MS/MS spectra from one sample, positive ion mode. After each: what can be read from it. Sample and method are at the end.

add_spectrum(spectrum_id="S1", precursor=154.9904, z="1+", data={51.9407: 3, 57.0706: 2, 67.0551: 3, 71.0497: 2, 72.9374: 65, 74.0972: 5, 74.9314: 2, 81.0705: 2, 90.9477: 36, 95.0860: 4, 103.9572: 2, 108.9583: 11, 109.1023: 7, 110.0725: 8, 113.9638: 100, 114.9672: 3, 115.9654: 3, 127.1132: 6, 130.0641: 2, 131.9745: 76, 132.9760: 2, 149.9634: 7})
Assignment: Reads as inorganic or metal-containing ion. Eluted at 3.2 min.

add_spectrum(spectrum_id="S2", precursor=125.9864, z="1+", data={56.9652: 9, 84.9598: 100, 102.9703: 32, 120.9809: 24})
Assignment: Reads as calcium adduct ion (CaC3H4NO2+). Eluted at 2.9 min.

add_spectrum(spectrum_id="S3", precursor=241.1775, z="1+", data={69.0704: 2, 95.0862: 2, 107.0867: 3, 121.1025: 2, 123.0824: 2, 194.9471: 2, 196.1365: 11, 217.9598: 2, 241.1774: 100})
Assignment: Ion C12H26NaO3+, likely [M+Na]+ of C12H26O3; structure open. Eluted at 3.3 min.

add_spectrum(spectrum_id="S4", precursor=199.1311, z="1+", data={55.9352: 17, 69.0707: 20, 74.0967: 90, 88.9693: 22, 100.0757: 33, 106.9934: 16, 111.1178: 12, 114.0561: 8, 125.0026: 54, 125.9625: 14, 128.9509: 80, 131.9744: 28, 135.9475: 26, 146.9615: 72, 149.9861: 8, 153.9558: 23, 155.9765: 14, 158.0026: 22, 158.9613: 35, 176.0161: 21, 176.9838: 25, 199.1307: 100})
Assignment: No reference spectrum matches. Formula: undetermined. Fragments with one fitting formula: 74.0967 C4H12N+. Eluted at 2.9 min.

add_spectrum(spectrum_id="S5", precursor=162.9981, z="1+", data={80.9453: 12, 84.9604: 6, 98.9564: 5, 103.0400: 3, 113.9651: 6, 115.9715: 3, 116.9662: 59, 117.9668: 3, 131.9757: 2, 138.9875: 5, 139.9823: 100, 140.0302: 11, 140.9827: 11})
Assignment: Reads as inorganic or metal-containing ion. Eluted at 2.9 min.

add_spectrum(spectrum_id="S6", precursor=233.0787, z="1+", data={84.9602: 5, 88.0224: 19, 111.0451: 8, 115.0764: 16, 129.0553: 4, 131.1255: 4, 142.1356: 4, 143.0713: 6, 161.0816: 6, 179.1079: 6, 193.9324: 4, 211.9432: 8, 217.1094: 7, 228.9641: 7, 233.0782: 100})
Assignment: Ion formula C11H14NaO4+; adduct and structure open. This ion alone may not settle the call. Eluted at 3.0 min.

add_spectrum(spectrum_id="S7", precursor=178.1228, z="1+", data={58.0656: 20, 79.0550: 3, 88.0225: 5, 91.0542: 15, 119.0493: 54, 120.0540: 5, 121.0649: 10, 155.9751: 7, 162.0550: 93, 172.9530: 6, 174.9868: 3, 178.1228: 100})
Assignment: Best ion formula, uncertain: C11H16NO+. Eluted at 3.2 min.
Annotated peaks: m/z 58.0656 C3H8N+; m/z 91.0542 C7H7+ (loss of C4H9NO); m/z 119.0493 C8H7O+ (loss of C3H9N); m/z 121.0649 C8H9O+ (loss of C3H7N); m/z 178.1228 C11H16NO+ (precursor)
Structure candidates for C11H16NO [M]+, most likely first: (2-formylphenyl)methyl-trimethylazanium, C[N+](C)(C)Cc1ccccc1C=O: 30%; (3-formylphenyl)methyl-trimethylazanium, C[N+](C)(C)Cc1cccc(C=O)c1: 12%; trimethyl(phenacyl)azanium, C[N+](C)(C)CC(=O)c1ccccc1: 3%; not listed: 55%

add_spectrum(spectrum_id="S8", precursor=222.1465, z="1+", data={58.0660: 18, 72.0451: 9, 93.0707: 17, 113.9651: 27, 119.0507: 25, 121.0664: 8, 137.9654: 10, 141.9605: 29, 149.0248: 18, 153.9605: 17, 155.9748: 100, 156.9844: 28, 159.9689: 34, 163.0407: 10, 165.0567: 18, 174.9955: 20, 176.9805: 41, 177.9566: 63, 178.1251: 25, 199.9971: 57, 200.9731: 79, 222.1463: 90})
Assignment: Ion formula C11H21NNaO2+; adduct and structure open. This ion alone may not settle the call. Much of the strong signal is not assigned to this ion. Eluted at 3.3 min.

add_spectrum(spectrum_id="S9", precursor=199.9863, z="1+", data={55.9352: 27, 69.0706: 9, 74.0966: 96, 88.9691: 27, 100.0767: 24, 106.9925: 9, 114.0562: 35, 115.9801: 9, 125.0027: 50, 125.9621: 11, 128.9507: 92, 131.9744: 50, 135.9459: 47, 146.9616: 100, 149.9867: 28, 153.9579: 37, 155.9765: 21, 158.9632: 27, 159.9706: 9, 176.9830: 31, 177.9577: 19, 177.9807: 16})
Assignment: Reads as inorganic or metal-containing ion. Eluted at 2.9 min.

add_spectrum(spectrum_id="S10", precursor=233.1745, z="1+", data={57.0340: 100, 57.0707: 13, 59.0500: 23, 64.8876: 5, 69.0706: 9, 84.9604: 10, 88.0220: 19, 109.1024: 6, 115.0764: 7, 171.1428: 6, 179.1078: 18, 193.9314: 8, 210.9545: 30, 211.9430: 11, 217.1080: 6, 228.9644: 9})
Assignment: Best ion formula, uncertain: C12H25O4+. Eluted at 3.2 min.
Annotated peaks: m/z 57.0340 C3H5O+; m/z 57.0707 C4H9+; m/z 59.0500 C3H7O+; m/z 69.0706 C5H9+; m/z 115.0764 C6H11O2+

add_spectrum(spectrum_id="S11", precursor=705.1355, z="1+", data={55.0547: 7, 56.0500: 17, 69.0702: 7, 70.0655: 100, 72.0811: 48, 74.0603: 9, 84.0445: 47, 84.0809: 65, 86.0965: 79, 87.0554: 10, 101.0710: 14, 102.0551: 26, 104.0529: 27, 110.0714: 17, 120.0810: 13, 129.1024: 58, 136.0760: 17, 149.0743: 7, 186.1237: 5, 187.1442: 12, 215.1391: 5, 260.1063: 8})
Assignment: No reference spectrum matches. Formula: undetermined. Fragments with one fitting formula: 120.0810 C8H10N+, 102.0551 C4H8NO2+, 101.0710 C4H9N2O+, 87.0554 C3H7N2O+, 86.0965 C5H12N+, 84.0809 C5H10N+, 84.0445 C4H6NO+, 74.0603 C3H8NO+, 72.0811 C4H10N+, 70.0655 C4H8N+, 69.0702 C5H9+, 56.0500 C3H6N+, 55.0547 C4H7+. Possible markers: 86.0965 (leucine or isoleucine immonium), 84.0809 (lysine or pipecolate immonium), 84.0445 (glutamate or glutamine fragment). Eluted at 3.1 min.

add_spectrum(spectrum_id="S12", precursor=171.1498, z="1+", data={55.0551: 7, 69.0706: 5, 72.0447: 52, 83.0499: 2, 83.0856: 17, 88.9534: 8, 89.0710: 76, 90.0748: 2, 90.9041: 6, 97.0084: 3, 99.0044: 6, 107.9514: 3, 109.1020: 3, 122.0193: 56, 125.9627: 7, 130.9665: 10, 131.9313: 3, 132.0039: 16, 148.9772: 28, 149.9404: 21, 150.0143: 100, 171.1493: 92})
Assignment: Ion formula C9H19N2O+; adduct and structure open. This scan alone may not settle the call. Eluted at 3.1 min.

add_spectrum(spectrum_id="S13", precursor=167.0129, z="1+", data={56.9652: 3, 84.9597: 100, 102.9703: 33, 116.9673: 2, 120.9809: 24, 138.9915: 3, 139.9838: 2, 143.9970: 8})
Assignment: Reads as inorganic or metal-containing ion. Eluted at 3.0 min.

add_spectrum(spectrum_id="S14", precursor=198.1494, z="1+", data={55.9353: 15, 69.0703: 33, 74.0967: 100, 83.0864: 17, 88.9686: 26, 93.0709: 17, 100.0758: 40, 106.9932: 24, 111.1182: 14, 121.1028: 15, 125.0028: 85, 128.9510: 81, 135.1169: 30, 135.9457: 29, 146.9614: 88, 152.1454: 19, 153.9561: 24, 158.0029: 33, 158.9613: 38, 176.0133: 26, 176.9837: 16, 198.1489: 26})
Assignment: Best ion formula, uncertain: C11H20NO2+. This scan alone may not settle the call. Much of the strong signal is not assigned to this ion. Eluted at 3.1 min.

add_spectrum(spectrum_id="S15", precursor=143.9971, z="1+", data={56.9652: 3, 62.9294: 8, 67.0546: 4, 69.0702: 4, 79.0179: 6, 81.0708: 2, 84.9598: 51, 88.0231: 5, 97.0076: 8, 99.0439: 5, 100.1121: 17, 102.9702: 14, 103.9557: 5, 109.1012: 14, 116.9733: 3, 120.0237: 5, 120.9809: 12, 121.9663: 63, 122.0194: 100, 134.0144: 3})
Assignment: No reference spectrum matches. Formula: undetermined. Fragments with one fitting formula: 79.0179 C5H3O+. Eluted at 3.3 min.

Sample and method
Organism or sample type: Mus musculus
MS platform: Q-Exactive
Preparation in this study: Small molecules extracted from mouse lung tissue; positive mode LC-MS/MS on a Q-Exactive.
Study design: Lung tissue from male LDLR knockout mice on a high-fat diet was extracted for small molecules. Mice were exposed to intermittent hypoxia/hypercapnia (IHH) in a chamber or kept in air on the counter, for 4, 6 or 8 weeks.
Medium: high-fat diet
Genotype: LDLR knockout
Time: 4 weeks
Method: positive mode LC-MS/MS, Q-Exactive
Latitude and longitude as deposited: 32.84 N, 117.26 W
Treatment: intermittent hypoxia/hypercapnia (IHH)
Material: lung tissue
Setting: In chamber
Project: Mouse Lung Tissue Extract
Keywords: Mouse, Lung
